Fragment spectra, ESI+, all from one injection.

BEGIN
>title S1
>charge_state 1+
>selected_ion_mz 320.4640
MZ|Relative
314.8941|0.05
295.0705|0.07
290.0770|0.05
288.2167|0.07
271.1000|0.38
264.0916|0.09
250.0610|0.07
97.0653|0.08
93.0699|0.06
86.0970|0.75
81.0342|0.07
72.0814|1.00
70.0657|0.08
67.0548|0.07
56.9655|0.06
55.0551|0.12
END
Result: Low-mass fragments fit 86.0970 C5H12N+, 72.0814 C4H10N+, 70.0657 C4H8N+, 67.0548 C5H7+, 55.0551 C4H7+. Commonly read as 86.0970 (leucine or isoleucine immonium), though other structures fit. Observed at 3.3 min.

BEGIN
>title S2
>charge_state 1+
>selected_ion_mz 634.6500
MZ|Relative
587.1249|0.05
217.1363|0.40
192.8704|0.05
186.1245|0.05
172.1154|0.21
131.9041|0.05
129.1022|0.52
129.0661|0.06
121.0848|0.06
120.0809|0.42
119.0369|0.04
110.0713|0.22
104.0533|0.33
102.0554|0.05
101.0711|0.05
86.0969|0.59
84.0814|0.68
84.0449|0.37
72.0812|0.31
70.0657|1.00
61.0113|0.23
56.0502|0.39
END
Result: Candidate ion formulas, none certain: C42H84NO2+ 0.63. If C42H84NO2+: main product ions: 120.0809 C8H10N+, 102.0554 C4H8NO2+, 86.0969 C5H12N+, 84.0814 C5H10N+, 84.0449 C4H6NO+, 72.0812 C4H10N+, 70.0657 C4H8N+, 56.0502 C3H6N+. Observed at 3.3 min.

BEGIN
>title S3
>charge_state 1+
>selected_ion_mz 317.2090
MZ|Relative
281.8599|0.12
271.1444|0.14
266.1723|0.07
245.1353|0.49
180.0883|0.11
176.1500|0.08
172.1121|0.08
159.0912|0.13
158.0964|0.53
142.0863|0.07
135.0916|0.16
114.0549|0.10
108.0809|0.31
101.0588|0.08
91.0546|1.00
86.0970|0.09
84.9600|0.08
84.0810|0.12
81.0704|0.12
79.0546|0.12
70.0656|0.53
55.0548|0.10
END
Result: Low-mass fragments fit 108.0809 C7H10N+, 91.0546 C7H7+, 86.0970 C5H12N+, 84.0810 C5H10N+, 81.0704 C6H9+, 79.0546 C6H7+, 70.0656 C4H8N+, 55.0548 C4H7+. Commonly read as 91.0546 (benzyl or tropylium), 70.0656 (proline immonium), though other structures fit. Observed at 3.3 min.

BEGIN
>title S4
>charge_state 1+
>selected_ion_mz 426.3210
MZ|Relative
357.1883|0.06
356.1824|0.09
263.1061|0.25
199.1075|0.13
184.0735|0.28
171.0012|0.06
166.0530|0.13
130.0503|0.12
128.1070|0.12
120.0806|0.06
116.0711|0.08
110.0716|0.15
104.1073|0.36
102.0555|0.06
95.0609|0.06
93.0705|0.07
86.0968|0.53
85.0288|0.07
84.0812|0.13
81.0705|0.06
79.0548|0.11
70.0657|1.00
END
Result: Low-mass fragments fit 130.0503 C5H8NO3+, 116.0711 C5H10NO2+, 104.1073 C5H14NO+, 102.0555 C4H8NO2+, 95.0609 C5H7N2+, 93.0705 C7H9+, 86.0968 C5H12N+, 85.0288 C4H5O2+, 84.0812 C5H10N+, 81.0705 C6H9+, 79.0548 C6H7+, 70.0657 C4H8N+. Commonly read as 104.1073 (choline), 70.0657 (proline immonium), though other structures fit. Observed at 3.3 min.

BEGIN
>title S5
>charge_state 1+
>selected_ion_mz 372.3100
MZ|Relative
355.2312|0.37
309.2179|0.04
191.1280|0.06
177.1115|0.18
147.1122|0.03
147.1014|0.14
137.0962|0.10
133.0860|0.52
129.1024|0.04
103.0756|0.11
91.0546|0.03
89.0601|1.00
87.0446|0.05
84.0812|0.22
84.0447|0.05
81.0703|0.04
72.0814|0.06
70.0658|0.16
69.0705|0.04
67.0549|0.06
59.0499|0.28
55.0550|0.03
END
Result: Tentative composition C21H42NO4+. (p = 0.59). Observed at 3.4 min.
Peaks:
  m/z 59.0499 C3H7O+
  m/z 67.0549 C5H7+
  m/z 70.0658 C4H8N+
  m/z 72.0814 C4H10N+
  m/z 84.0447 C4H6NO+
  m/z 84.0812 C5H10N+
  m/z 87.0446 C4H7O2+
  m/z 103.0756 C5H11O2+
  m/z 137.0962 C9H13O+
  m/z 147.1014 C7H15O3+
  m/z 191.1280 C9H19O4+

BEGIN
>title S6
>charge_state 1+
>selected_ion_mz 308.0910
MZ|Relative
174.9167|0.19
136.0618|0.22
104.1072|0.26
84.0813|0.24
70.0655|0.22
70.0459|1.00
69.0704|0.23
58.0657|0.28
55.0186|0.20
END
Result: Tentative composition C17H11N5Na+. This scan alone may not settle the call. Observed at 3.4 min.

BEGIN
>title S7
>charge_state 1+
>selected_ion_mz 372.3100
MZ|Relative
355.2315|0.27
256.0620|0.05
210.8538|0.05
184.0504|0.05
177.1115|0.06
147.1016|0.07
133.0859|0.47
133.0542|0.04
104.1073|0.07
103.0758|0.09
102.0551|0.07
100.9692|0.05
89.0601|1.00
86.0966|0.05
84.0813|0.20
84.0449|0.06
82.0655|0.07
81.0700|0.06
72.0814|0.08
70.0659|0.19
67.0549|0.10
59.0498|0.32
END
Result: Tentative composition C21H42NO4+. (p = 0.60). Observed at 3.4 min.
Peaks:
  m/z 59.0498 C3H7O+
  m/z 67.0549 C5H7+
  m/z 70.0659 C4H8N+
  m/z 72.0814 C4H10N+
  m/z 81.0700 C6H9+
  m/z 82.0655 C5H8N+
  m/z 84.0449 C4H6NO+
  m/z 84.0813 C5H10N+
  m/z 86.0966 C5H12N+
  m/z 102.0551 C4H8NO2+
  m/z 103.0758 C5H11O2+
  m/z 104.1073 C5H14NO+
  m/z 147.1016 C7H15O3+

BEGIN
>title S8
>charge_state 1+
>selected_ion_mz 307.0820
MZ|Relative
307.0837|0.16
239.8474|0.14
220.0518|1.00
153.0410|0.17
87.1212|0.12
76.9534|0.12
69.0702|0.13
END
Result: Candidate ion formulas, none certain: C15H15O7+ 0.59. If right, neutral C15H14O7, [M+H]+. If C15H15O7+: fragments: 153.0410 C4H9O6+, 69.0702 C5H9+. Observed at 3.4 min.

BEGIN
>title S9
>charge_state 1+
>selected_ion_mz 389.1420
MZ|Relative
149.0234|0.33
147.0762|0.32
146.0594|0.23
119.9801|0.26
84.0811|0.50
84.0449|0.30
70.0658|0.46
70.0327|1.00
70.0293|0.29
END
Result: Low-mass fragments fit 147.0762 C5H11N2O3+, 84.0811 C5H10N+, 84.0449 C4H6NO+, 70.0658 C4H8N+, 70.0293 C3H4NO+. Commonly read as 84.0811 (lysine or pipecolate immonium), 84.0449 (glutamate or glutamine fragment), 70.0658 (proline immonium), though other structures fit. Observed at 3.4 min.

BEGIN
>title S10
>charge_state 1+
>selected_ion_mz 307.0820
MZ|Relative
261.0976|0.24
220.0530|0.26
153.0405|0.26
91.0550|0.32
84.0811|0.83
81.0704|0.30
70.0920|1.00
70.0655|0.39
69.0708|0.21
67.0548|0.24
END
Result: Tentative composition C16H11N4O3+. The call may need more than this one scan. Observed at 3.4 min.

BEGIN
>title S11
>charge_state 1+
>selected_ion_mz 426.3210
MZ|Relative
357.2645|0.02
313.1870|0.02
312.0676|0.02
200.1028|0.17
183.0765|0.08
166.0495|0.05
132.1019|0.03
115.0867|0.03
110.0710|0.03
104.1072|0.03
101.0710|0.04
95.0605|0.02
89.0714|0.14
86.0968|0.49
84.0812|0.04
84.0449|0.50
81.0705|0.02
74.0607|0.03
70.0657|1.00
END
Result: Low-mass fragments fit 89.0714 C3H9N2O+, 86.0968 C5H12N+, 84.0449 C4H6NO+, 70.0657 C4H8N+. Commonly read as 86.0968 (leucine or isoleucine immonium), 84.0449 (glutamate or glutamine fragment), 70.0657 (proline immonium), though other structures fit. Observed at 3.4 min.

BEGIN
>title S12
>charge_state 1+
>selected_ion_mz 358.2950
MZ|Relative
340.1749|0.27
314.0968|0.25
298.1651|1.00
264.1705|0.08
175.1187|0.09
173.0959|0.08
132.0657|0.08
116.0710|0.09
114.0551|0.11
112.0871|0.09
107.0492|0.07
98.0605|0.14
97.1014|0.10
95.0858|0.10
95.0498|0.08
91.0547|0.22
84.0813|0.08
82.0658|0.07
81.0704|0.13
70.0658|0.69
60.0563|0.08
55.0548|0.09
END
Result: Tentative composition C20H40NO4+. This scan alone may not settle the call. Some main peaks are unassigned, so the spectrum may be mixed. Observed at 3.4 min.

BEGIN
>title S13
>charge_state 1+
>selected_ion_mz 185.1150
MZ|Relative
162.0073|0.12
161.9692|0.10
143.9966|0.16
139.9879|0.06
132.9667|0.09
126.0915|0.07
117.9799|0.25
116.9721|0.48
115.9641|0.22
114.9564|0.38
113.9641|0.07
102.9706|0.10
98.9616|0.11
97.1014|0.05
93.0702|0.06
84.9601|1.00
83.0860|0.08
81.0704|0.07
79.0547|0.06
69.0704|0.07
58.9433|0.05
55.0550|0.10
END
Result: Reads as inorganic or metal-containing ion. This scan alone may not settle the call. (p = 0.78). Observed at 3.5 min.

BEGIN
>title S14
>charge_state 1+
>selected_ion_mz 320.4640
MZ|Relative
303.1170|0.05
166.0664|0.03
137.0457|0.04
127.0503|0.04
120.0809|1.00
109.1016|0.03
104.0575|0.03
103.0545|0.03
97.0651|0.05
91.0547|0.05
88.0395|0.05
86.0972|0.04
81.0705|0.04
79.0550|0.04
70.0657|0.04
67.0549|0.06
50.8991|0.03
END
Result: Low-mass fragments fit 120.0809 C8H10N+, 67.0549 C5H7+. Commonly read as 120.0809 (phenylalanine immonium), though other structures fit. Observed at 3.5 min.

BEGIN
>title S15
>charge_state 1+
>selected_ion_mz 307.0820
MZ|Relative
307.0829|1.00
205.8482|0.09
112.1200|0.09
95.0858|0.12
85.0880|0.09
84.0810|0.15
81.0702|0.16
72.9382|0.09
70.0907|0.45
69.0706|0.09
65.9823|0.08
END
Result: Low-mass fragments fit 95.0858 C7H11+, 84.0810 C5H10N+, 81.0702 C6H9+, 69.0706 C5H9+. Commonly read as 84.0810 (lysine or pipecolate immonium), though other structures fit. Observed at 3.5 min.

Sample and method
Source: Papio
MS platform: Q Exactive
Preparation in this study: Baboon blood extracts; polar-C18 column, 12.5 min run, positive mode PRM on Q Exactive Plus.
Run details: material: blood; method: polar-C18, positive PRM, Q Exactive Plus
Dataset: Massive UTEP BB Pos PRM 04192019
